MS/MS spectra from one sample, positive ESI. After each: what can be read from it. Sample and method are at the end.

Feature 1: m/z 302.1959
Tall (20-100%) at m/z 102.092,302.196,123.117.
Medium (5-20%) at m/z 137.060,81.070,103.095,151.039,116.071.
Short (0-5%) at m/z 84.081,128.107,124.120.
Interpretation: Assigned ions: 137.060 C8H9O2+, 123.117 C9H15+, 102.092 C5H12NO+, 81.070 C6H9+. Tentatively CC1(C)CC(OC(=O)CCC(=O)O)CC(C)(C)N1CCO (C15H27NO5, [M+H]+). (p = 0.64). Observed at 66 s.
Chance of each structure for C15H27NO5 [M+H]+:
- CC1(C)CC(OC(=O)CCC(=O)O)CC(C)(C)N1CCO (0.64)
- CC1(C)CC(O)CC(C)(C)N1CCOC(=O)CCC(=O)O (0.05)
- CCON1C(C)(C)CC(OC(=O)CCC(=O)O)CC1(C)C (0.04)
- CC(O)N1C(C)(C)CC(OC(=O)CCC(=O)O)CC1(C)C (0.03)
- something else (0.24)

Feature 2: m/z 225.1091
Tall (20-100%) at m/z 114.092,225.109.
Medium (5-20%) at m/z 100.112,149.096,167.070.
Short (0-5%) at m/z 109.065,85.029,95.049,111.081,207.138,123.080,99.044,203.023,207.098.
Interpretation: Peaks explained: 149.096 C10H13O+, 109.065 C7H9O+, 95.049 C6H7O+, 85.029 C4H5O2+. Tentative composition C10H18NaO4+. Some main peaks are unassigned, so the spectrum may be mixed. Observed at 71 s.

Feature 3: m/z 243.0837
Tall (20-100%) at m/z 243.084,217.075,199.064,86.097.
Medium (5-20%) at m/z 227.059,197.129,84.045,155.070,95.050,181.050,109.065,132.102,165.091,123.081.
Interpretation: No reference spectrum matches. No formula scored well. Observed at 73 s.

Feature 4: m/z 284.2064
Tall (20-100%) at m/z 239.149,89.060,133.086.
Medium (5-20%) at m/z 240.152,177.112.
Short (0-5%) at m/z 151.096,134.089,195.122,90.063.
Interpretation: Main product ions: 239.149 C10H23O6+, 151.096 C6H15O4+, 133.086 C6H13O3+, 89.060 C4H9O2+. Tentatively 3,6,9,12,15-Pentaoxaheptadecan-1-ol, CCOCCOCCOCCOCCOCCO (C12H26O6, [M+NH4]+). Class: Organooxygen compounds. (p = 0.55). Observed at 74 s.
Chance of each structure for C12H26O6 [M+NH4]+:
- 3,6,9,12,15-Pentaoxaheptadecan-1-ol, CCOCCOCCOCCOCCOCCO (0.55)
- something else (0.45)

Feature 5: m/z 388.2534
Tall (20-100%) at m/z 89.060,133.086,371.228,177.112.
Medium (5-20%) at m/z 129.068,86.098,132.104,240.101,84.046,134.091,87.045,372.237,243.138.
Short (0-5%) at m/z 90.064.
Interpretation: [M+NH4]+ of C16H34O9, probably Octaethylene glycol, OCCOCCOCCOCCOCCOCCOCCOCCO. Class: Organooxygen compounds. (p = 0.89). Observed at 78 s.
Chance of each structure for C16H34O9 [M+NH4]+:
- Octaethylene glycol, OCCOCCOCCOCCOCCOCCOCCOCCO (0.89)
- something else (0.11)

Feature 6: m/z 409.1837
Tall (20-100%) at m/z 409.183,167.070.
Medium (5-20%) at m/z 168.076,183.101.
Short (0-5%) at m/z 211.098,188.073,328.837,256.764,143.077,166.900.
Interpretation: [M+K]+ of C16H34O9, probably Octaethylene glycol, OCCOCCOCCOCCOCCOCCOCCOCCO. Another ion of the same compound would help confirm this. (p = 0.81). Observed at 72 s.

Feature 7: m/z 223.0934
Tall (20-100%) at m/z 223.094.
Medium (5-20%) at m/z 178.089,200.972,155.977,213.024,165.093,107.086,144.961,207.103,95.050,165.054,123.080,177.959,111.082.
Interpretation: The ion is C10H16NaO4+. This scan alone may not settle the call. Observed at 77 s.

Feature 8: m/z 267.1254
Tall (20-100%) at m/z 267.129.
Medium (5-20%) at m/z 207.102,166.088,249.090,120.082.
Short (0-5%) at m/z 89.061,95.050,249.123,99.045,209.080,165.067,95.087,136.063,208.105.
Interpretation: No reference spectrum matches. No formula scored well. Observed at 74 s.

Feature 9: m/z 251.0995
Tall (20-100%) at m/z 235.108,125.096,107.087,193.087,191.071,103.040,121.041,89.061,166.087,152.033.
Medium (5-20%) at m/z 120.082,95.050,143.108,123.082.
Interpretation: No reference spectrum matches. No formula scored well. Small ions: 95.050 C6H7O+. Observed at 69 s.

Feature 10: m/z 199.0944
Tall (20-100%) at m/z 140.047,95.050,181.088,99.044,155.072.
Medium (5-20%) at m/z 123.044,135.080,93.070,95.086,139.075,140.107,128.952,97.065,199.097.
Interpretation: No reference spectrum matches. No formula scored well. Observed at 73 s.

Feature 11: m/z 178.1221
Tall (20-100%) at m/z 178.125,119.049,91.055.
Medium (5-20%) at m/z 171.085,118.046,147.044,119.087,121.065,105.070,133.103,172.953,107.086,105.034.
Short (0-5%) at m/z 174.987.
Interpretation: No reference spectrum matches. No formula scored well. Precursor loses C3H9N to 119.049. Small ions: 107.086 C8H11+, 105.070 C8H9+, 91.055 C7H7+. Observed at 72 s.

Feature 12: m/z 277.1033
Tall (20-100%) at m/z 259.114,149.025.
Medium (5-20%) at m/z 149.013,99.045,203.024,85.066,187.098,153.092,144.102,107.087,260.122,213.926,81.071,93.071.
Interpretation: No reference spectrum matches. No formula scored well. Small ions: 144.102 C7H14NO2+, 99.045 C5H7O2+, 85.066 C5H9O+. Observed at 70 s.

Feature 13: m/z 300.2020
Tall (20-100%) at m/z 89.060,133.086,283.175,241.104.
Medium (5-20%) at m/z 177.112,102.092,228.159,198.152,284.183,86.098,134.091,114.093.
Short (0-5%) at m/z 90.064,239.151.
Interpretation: [M+NH4]+ of C12H26O7, probably Hexaethylene glycol, OCCOCCOCCOCCOCCOCCO. Class: Organooxygen compounds. (p = 0.90). Observed at 77 s.
Chance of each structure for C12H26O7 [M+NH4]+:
- Hexaethylene glycol, OCCOCCOCCOCCOCCOCCO (0.90)
- something else (0.10)

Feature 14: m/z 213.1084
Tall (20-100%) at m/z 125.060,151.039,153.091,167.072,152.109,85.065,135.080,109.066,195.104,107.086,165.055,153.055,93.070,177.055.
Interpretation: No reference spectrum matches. No formula scored well. Small ions: 85.065 C5H9O+. Observed at 74 s.

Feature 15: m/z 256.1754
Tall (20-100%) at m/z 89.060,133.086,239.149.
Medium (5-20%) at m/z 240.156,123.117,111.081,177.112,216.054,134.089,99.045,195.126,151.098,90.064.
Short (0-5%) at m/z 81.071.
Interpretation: Assigned ions: 239.149 C10H23O6+, 133.086 C6H13O3+, 123.117 C9H15+, 89.060 C4H9O2+. [M+NH4]+ of C10H22O6, probably pentaethylene glycol, OCCOCCOCCOCCOCCO. Class: Organooxygen compounds. (p = 0.87). Observed at 72 s.
Chance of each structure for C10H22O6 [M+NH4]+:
- pentaethylene glycol, OCCOCCOCCOCCOCCO (0.87)
- something else (0.13)

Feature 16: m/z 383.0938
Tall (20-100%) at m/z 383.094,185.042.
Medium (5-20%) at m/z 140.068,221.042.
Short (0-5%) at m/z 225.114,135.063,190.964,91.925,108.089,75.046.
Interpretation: [M+Na]+ of C15H20O10; probably COc1cc(C(=O)OC2OC(CO)C(O)C(O)C2O)cc(O)c1OC or a near isomer. (p = 0.82). Observed at 78 s.
Chance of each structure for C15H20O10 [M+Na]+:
- Benzoic acid + 1O, 2MeO, O-Hex, COc1cc(C(=O)OC2OC(CO)C(O)C(O)C2O)cc(OC)c1O (0.11)
- Glucosyringic acid, COc1cc(C(=O)O)cc(OC)c1OC1OC(CO)C(O)C(O)C1O (0.10)
- COc1cc(C(=O)OC2OC(CO)C(O)C(O)C2O)cc(O)c1OC (0.06)
- something else (0.73)

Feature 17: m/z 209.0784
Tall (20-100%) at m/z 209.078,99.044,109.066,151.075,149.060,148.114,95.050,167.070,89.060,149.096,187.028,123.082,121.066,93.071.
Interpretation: Tentative composition C9H14NaO4+. This scan alone may not settle the call. Observed at 75 s.

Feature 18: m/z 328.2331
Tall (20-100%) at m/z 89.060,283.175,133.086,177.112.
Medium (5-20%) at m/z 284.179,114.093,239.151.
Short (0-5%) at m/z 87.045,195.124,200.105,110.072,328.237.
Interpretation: Tentatively CCOCCOCCOCCOCCOCCOCCO (C14H30O7, [M+NH4]+). Class: Organooxygen compounds. (p = 0.62). Observed at 75 s.
Chance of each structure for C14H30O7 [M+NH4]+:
- CCOCCOCCOCCOCCOCCOCCO (0.62)
- something else (0.38)

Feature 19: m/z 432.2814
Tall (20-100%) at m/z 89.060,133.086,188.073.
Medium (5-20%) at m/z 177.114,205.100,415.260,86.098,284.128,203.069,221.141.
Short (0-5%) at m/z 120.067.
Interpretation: Main product ions: 133.086 C6H13O3+, 89.060 C4H9O2+. [M+NH4]+ of C18H38O10, probably Nonaethylene glycol, OCCOCCOCCOCCOCCOCCOCCOCCOCCO. Class: Organooxygen compounds. (p = 0.84). Observed at 67 s.
Chance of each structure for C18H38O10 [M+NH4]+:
- Nonaethylene glycol, OCCOCCOCCOCCOCCOCCOCCOCCOCCO (0.84)
- something else (0.16)

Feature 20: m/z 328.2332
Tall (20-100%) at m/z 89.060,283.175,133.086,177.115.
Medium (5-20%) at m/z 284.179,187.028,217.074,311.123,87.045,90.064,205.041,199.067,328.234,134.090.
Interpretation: Assigned ions: 283.175 C12H27O7+, 133.086 C6H13O3+, 89.060 C4H9O2+. Tentative composition C14H34NO7+. Class: Organooxygen compounds. (p = 0.90). Observed at 69 s.

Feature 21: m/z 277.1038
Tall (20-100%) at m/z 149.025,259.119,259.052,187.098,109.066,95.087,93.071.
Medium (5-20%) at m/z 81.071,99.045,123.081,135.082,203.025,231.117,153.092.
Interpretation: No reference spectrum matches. No formula scored well. Small ions: 95.087 C7H11+, 93.071 C7H9+. Observed at 76 s.

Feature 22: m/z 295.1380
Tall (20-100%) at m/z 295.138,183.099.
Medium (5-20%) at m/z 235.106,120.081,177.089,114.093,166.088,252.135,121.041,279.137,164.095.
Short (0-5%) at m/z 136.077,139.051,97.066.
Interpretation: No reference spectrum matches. No formula scored well. Small ions: 136.077 C8H10NO+, 97.066 C6H9O+. Observed at 66 s.

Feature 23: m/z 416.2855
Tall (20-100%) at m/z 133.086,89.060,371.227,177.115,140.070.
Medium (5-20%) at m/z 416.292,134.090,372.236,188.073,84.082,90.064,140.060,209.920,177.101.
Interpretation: Main product ions: 133.086 C6H13O3+, 89.060 C4H9O2+. Tentative composition C18H42NO9+. Class: Organooxygen compounds. (p = 0.84). Observed at 70 s.

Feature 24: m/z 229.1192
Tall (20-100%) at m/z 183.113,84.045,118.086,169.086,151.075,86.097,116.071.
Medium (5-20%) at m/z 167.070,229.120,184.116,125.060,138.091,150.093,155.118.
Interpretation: C10H17N2O4+; most likely C10H16N2O4 as [M+H]+. No structure assigned. This scan alone may not settle the call. (p = 0.70). Observed at 67 s.

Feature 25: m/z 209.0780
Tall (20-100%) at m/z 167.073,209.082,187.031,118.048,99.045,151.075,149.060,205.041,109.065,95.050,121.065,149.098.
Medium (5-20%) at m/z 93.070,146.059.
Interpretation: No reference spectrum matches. No formula scored well. Small ions: 109.065 C7H9O+, 99.045 C5H7O2+, 95.050 C6H7O+. Observed at 68 s.

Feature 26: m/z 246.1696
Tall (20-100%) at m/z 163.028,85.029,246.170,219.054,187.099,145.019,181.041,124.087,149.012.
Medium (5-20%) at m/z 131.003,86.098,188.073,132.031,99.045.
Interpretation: Tentative composition C12H24NO4+. Some main peaks are unassigned, so the spectrum may be mixed. Observed at 75 s.

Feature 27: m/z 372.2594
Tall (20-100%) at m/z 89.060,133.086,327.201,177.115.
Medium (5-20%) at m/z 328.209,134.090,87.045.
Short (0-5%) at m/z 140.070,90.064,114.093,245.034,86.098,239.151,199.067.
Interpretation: Tentative composition C16H38NO8+. Class: Organooxygen compounds. (p = 0.87). Observed at 69 s.

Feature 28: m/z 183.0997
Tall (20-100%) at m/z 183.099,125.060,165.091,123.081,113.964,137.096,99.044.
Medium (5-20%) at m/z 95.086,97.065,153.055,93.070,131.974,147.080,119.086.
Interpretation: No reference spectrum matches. No formula scored well. Small ions: 119.086 C9H11+. Observed at 73 s.

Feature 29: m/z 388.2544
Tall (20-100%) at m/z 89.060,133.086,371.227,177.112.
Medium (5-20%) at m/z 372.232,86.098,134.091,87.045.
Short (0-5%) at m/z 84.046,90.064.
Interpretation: [M+NH4]+ of C16H34O9, probably Octaethylene glycol, OCCOCCOCCOCCOCCOCCOCCOCCO. Class: Organooxygen compounds. (p = 0.89). Observed at 72 s.
Chance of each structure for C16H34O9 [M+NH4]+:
- Octaethylene glycol, OCCOCCOCCOCCOCCOCCOCCOCCO (0.89)
- something else (0.11)

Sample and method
Listed for the study as a whole: Homo sapiens, environmental samples
Mass spectrometer: Orbitrap (Q-Exactive)
Preparation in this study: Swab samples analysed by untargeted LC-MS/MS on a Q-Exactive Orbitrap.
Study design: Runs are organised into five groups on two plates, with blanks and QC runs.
This injection: material: swab
